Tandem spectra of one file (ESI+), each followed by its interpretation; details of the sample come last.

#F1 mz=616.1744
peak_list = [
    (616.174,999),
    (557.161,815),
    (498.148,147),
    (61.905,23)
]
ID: Ranked ion formulas (unconfirmed): C28H30N3O13+, score 0.26. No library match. tR 12.4 min.

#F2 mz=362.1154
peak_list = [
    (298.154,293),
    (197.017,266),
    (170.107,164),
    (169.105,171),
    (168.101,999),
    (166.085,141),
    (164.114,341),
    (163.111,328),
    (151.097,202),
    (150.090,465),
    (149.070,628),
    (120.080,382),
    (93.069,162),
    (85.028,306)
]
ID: [M+H]+ of C17H19N3O4S; best candidate, uncertain: Omeprazole sulfone, COc1ccc2nc(S(=O)(=O)Cc3ncc(C)c(OC)c3C)[nH]c2c1. tR 12.4 min.
Chance of each structure for C17H19N3O4S [M+H]+: 54% Omeprazole sulfone, COc1ccc2nc(S(=O)(=O)Cc3ncc(C)c(OC)c3C)[nH]c2c1; 4% COc1ccc2[nH]c(S(=O)Cc3ncc(C)c(OC)c3C)nc2c1O; 42% something else
Assigned peaks: 168.101 C9H14NO2+; 166.085 C9H12NO2+; 163.111 C11H15O+; 151.097 C9H13NO+•; 150.090 C9H12NO+; 149.070 C8H9N2O+; 120.080 C8H10N+; 93.069 C7H9+; 85.028 C4H5O2+

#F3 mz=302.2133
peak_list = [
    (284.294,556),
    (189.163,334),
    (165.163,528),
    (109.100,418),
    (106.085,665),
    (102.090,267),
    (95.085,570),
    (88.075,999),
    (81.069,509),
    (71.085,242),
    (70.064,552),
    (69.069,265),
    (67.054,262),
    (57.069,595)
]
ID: Best ion formula, uncertain: C16H32NO2S+. The call may need more than this one scan. tR 12.4 min.
Chance of each structure for C16H31NO2S [M+H]+: 20% 2-dodecyl-1,3-thiazolidine-4-carboxylic acid, CCCCCCCCCCCCC1NC(C(=O)O)CS1; 80% something else
Assigned peaks: 189.163 C14H21+; 165.163 C12H21+; 109.100 C8H13+; 106.085 C4H12NO2+; 102.090 C5H12NO+; 95.085 C7H11+; 88.075 C4H10NO+; 81.069 C6H9+; 71.085 C5H11+; 70.064 C4H8N+; 69.069 C5H9+; 67.054 C5H7+; 57.069 C4H9+

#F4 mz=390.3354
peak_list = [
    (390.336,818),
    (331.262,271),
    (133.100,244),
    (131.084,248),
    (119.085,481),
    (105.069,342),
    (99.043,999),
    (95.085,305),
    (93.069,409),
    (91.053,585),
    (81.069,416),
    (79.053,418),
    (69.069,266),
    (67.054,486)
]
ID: Probably FA 20:4 ester of choline, C25H44NO2, as [M]+. tR 12.4 min.
Assigned peaks: 390.336 C25H44NO2+ precursor; 133.100 C10H13+; 131.084 C10H11+; 119.085 C9H11+; 105.069 C8H9+; 99.043 C5H7O2+; 95.085 C7H11+; 93.069 C7H9+; 91.053 C7H7+; 81.069 C6H9+; 79.053 C6H7+; 69.069 C5H9+; 67.054 C5H7+

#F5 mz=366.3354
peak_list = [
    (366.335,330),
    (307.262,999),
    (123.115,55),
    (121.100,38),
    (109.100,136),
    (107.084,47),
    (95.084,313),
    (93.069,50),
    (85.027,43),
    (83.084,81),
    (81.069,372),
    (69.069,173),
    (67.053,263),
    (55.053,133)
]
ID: Tentatively the lipid FA 18:2 ester of choline (C23H44NO2, [M]+). tR 12.4 min.
Assigned peaks: 366.335 C23H44NO2+ precursor; 307.262 C20H35O2+; 123.115 C9H15+; 109.100 C8H13+; 107.084 C8H11+; 95.084 C7H11+; 93.069 C7H9+; 85.027 C4H5O2+; 83.084 C6H11+; 81.069 C6H9+; 69.069 C5H9+; 67.053 C5H7+; 55.053 C4H7+

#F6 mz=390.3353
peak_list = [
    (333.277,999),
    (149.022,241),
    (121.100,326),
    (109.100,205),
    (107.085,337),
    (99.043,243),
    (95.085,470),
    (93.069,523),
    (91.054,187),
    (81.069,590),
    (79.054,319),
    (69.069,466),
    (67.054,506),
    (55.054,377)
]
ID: Tentatively the lipid FA 20:4 ester of choline (C25H44NO2, [M]+). A better scan would help confirm this. tR 12.5 min.
Assigned peaks: 333.277 C22H37O2+; 121.100 C9H13+; 109.100 C8H13+; 107.085 C8H11+; 99.043 C5H7O2+; 95.085 C7H11+; 93.069 C7H9+; 91.054 C7H7+; 81.069 C6H9+; 79.054 C6H7+; 69.069 C5H9+; 67.054 C5H7+; 55.054 C4H7+

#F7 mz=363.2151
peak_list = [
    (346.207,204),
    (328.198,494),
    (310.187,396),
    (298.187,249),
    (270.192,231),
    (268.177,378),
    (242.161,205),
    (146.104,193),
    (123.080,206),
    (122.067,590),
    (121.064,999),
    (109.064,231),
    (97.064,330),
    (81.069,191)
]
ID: [M+H]+ of C21H30O5; a weak lead is Hydrocortisone, CC12CCC(=O)C=C1CCC1C2C(O)CC2(C)C1CCC2(O)C(=O)CO or something close to it. Much of the strong signal is not assigned to this ion. tR 12.5 min.

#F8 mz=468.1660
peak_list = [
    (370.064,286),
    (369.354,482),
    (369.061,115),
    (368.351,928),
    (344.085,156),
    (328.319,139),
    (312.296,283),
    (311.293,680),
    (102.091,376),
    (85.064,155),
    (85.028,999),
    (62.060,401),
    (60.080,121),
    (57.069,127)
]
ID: Best ion formula, uncertain: C21H27N5NaO4S+. A better scan would help confirm this. tR 12.5 min.

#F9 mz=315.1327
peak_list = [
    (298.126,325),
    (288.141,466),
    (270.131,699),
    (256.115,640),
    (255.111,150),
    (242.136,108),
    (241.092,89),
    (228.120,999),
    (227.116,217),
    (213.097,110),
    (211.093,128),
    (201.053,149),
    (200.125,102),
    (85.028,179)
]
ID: Composition C17H19N2O4+; not identified further. A better scan would help confirm this. Much of the strong signal is not assigned to this ion. tR 12.5 min.

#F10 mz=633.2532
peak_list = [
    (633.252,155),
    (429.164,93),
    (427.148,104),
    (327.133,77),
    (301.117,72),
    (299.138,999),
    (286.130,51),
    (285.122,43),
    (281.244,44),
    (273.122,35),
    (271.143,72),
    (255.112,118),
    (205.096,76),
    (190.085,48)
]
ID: Best ion formula, uncertain: C33H37N4O9+. tR 12.5 min.

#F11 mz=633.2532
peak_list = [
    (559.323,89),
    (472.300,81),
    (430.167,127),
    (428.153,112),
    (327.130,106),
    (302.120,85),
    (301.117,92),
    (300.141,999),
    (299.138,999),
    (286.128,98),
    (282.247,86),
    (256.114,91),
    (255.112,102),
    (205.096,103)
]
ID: Best ion formula, uncertain: C33H37N4O9+. tR 12.6 min.
Assigned peaks: 430.167 C17H26N4O9+•; 428.153 C22H24N2O7+•; 327.130 C18H19N2O4+; 302.120 C13H20NO7+; 301.117 C16H17N2O4+; 300.141 C14H22NO6+; 299.138 C17H19N2O3+; 255.112 C15H15N2O2+; 205.096 C11H13N2O2+

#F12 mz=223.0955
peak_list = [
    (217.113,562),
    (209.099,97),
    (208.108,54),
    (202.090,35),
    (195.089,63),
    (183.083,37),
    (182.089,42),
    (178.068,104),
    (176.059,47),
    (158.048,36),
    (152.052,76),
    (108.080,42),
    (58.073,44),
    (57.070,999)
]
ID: Best ion formula, uncertain: C12H15O4+. tR 12.6 min.
Assigned peaks: 57.070 C4H9+

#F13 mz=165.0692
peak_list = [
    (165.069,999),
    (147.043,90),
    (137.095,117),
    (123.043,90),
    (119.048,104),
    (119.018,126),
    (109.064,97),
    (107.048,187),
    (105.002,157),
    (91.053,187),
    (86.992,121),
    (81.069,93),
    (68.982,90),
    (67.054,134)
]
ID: Best ion formula, uncertain: C13H9+. A better scan would help confirm this. tR 12.6 min.

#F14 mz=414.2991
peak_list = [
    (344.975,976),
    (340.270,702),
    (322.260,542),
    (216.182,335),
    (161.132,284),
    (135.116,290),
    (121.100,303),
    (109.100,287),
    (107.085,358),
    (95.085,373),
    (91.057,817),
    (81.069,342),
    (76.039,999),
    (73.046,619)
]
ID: Likely Glycoursodeoxycholic acid, CC(CCC(=O)NCC(=O)O)C1CCC2C3C(O)CC4CC(O)CCC4(C)C3CCC12C or a close isomer (C26H43NO5, [M+H-2H2O]+). tR 12.6 min.
Chance of each structure: 17% Glycoursodeoxycholic acid, CC(CCC(=O)NCC(=O)O)C1CCC2C3C(O)CC4CC(O)CCC4(C)C3CCC12C as [M+H-2H2O]+; 10% CC(CCC(=O)NCC(=O)O)C1CCC2C3CC=C4CC(O)CCC4(C)C3CCC12C as [M+H-H2O]+; 8% Glycohyodeoxycholic acid, CC(CCC(=O)NCC(=O)O)C1CCC2C3CC(O)C4CC(O)CCC4(C)C3CCC12C as [M+H-2H2O]+; 65% something else
Assigned peaks: 161.132 C12H17+; 135.116 C10H15+; 121.100 C9H13+; 109.100 C8H13+; 107.085 C8H11+; 95.085 C7H11+; 81.069 C6H9+; 76.039 C2H6NO2+

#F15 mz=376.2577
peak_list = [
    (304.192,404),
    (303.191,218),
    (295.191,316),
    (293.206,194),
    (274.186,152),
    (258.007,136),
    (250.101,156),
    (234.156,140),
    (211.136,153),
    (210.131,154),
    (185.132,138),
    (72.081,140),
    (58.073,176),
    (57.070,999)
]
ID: Best ion formula, uncertain: C21H34N3O3+. A better scan would help confirm this. tR 12.6 min.

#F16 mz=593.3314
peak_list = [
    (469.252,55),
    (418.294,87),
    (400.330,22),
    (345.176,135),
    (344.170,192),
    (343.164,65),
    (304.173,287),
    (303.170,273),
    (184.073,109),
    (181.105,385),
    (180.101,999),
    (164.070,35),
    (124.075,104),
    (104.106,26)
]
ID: [M+H]+ of C33H44N4O6; best candidate, uncertain: Urobilinogen, CCC1=C(C)C(Cc2[nH]c(Cc3[nH]c(CC4NC(=O)C(C)=C4CC)c(C)c3CCC(=O)O)c(CCC(=O)O)c2C)NC1=O. Class: Tetrapyrroles and derivatives. tR 12.6 min.
Chance of each structure for C33H44N4O6 [M+H]+: 63% Urobilinogen, CCC1=C(C)C(Cc2[nH]c(Cc3[nH]c(CC4NC(=O)C(C)=C4CC)c(C)c3CCC(=O)O)c(CCC(=O)O)c2C)NC1=O; 6% CCC1=C(C)C(Cc2[nH]c(Cc3[nH]c(CC4NC(=O)C(CC)=C4C)c(C)c3CCC(=O)O)c(CCC(=O)O)c2C)NC1=O; 31% something else
Assigned peaks: 344.170 C19H24N2O4+•; 304.173 C14H26NO6+; 303.170 C20H21N3+•; 180.101 C10H14NO2+; 124.075 C7H10NO+

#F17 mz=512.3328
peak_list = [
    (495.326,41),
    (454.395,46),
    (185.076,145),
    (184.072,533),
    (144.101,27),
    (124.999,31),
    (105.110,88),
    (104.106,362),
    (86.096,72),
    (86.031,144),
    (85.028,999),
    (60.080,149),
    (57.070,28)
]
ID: Tentatively the lipid LPC 16:0;O (C24H50NO8P, [M+H]+). tR 12.6 min.
Assigned peaks: 184.072 C5H15NO4P+; 104.106 C5H14NO+; 86.096 C5H12N+; 85.028 C4H5O2+; 60.080 C3H10N+

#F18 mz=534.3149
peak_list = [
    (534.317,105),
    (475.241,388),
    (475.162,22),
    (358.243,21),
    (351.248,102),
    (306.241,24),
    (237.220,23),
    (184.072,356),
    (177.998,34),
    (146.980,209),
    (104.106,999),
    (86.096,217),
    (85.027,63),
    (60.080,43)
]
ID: Tentatively the lipid LPC 16:0;O (C24H50NO8P, [M+Na]+). tR 12.6 min.
Assigned peaks: 534.317 C24H50NNaO8P+ precursor; 475.241 C21H41NaO8P+; 351.248 C19H36NaO4+; 146.980 C2H5NaO4P+; 104.106 C5H14NO+; 86.096 C5H12N+; 85.027 C4H5O2+; 60.080 C3H10N+

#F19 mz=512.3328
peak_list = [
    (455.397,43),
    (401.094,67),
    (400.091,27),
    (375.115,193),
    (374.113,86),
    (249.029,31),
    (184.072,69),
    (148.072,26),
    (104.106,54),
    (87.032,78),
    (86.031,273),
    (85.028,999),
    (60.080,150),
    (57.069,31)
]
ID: Tentatively the lipid LPC 16:0;O (C24H50NO8P, [M+H]+). tR 12.6 min.
Assigned peaks: 184.072 C5H15NO4P+; 104.106 C5H14NO+; 85.028 C4H5O2+; 60.080 C3H10N+

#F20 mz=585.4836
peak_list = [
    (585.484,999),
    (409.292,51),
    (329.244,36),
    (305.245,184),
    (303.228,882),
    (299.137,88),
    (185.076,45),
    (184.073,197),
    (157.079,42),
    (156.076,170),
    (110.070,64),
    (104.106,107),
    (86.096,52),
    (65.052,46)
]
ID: Low-mass fragments fit 156.076 C6H10N3O2+, 110.070 C5H8N3+, 104.106 C5H14NO+, 86.096 C5H12N+. No confident formula. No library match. tR 12.6 min.

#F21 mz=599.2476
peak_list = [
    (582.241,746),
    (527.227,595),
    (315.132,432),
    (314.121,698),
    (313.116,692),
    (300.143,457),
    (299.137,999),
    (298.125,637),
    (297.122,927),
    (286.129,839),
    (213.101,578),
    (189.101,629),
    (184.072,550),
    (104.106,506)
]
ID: Low-mass fragments fit 104.106 C5H14NO+. Possible markers: 104.106 (choline). Ranked ion formulas (unconfirmed): C33H35N4O7+, score 0.10. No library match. tR 12.6 min.

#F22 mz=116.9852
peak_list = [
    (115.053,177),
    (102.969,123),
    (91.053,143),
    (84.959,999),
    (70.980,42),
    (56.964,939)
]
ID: Reads as inorganic or metal-containing ion. tR 12.6 min.

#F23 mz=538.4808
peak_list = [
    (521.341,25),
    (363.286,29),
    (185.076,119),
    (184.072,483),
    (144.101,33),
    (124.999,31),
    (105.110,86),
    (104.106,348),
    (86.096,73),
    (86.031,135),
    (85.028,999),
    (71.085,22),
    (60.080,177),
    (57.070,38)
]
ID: Low-mass fragments fit 104.106 C5H14NO+, 86.096 C5H12N+, 85.028 C4H5O2+, 60.080 C3H10N+. Possible markers: 104.106 (choline), 85.028 (the acylcarnitine marker). No confident formula. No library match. tR 12.6 min.

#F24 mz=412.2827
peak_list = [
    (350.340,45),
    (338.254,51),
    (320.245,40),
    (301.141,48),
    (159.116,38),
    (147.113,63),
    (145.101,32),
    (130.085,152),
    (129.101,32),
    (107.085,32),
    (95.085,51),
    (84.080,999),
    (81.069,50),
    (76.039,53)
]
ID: Best ion formula, uncertain: C26H38NO3+. tR 12.7 min.
Assigned peaks: 130.085 C6H12NO2+; 95.085 C7H11+; 84.080 C5H10N+; 81.069 C6H9+; 76.039 C2H6NO2+

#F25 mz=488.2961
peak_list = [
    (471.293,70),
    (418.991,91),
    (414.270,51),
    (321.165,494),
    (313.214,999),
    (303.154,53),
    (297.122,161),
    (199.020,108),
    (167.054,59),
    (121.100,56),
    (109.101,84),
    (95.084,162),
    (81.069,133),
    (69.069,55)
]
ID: Likely glycocholic acid, CC(CCC(=O)NCC(=O)O)C1CCC2C3C(O)CC4CC(O)CCC4(C)C3CC(O)C12C or a close isomer (C26H43NO6, [M+Na]+). A better scan would help confirm this. tR 12.7 min.
Chance of each structure for C26H43NO6 [M+Na]+: 11% CC(CCC(=O)NCC(=O)O)C1CCC2C3CC(O)C4CC(O)CCC4(C)C3CC(O)C12C; 6% CC(CCC(=O)NCC(=O)O)C1CCC2C3(O)CCC4CC(O)CCC4(C)C3CC(O)C12C; 5% glycohyocholic acid, CC(CCC(=O)NCC(=O)O)C1CCC2C3C(O)C(O)C4CC(O)CCC4(C)C3CCC12C; 5% glycocholic acid, CC(CCC(=O)NCC(=O)O)C1CCC2C3C(O)CC4CC(O)CCC4(C)C3CC(O)C12C; 73% something else
Assigned peaks: 321.165 C16H26NaO5+; 313.214 C21H29O2+; 303.154 C16H24NaO4+; 199.020 C6H8NaO6+; 167.054 C5H11O6+; 121.100 C9H13+; 109.101 C8H13+; 95.084 C7H11+; 81.069 C6H9+; 69.069 C5H9+

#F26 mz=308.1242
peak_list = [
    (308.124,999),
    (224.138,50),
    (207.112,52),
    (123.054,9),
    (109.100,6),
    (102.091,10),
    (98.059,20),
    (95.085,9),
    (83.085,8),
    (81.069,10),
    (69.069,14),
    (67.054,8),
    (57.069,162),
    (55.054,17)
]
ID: [M+Na]+ of C17H19NO3, probably Piperine, O=C(C=CC=Cc1ccc2c(c1)OCO2)N1CCCCC1. tR 12.7 min.
Chance of each structure for C17H19NO3 [M+Na]+: 78% Piperine, O=C(C=CC=Cc1ccc2c(c1)OCO2)N1CCCCC1; 22% something else
Assigned peaks: 308.124 C17H19NNaO3+ precursor; 102.091 C5H12NO+; 98.059 C5H8NO+; 95.085 C7H11+; 83.085 C6H11+; 81.069 C6H9+; 69.069 C5H9+; 67.054 C5H7+; 57.069 C4H9+; 55.054 C4H7+

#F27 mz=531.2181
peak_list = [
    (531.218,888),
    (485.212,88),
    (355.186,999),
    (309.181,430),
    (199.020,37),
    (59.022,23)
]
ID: Likely formula C26H36O10 ([M+Na]+, ion C26H36NaO10+). tR 12.7 min.
Assigned peaks: 531.218 C26H36NaO10+ precursor; 485.212 C25H34NaO8+; 355.186 C20H28NaO4+; 309.181 C19H26NaO2+

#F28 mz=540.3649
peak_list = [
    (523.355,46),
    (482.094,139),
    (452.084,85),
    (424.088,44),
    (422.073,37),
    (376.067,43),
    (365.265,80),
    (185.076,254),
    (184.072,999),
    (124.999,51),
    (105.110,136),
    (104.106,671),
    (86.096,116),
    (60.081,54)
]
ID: Tentatively the lipid LPC 18:0;O (C26H54NO8P, [M+H]+). tR 12.7 min.
Assigned peaks: 184.072 C5H15NO4P+; 124.999 C2H6O4P+; 104.106 C5H14NO+; 86.096 C5H12N+; 60.081 C3H10N+

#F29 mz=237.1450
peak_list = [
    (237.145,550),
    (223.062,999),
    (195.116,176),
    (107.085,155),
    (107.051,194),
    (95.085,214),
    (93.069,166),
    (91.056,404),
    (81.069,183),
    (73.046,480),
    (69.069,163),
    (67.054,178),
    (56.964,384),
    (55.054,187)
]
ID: Reads as siloxane background ion. tR 12.8 min.

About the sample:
Organism or sample type: Homo sapiens
MS platform: Orbitrap Fusion Lumos
Study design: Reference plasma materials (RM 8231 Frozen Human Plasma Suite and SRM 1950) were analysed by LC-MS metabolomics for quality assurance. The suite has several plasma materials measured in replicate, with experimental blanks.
Sample: extract: cold ethanol protein precipitation; group: suite 1 material B; method: C18 HSS T3, positive mode; material: plasma (NIST RM 8231 suite)
Study: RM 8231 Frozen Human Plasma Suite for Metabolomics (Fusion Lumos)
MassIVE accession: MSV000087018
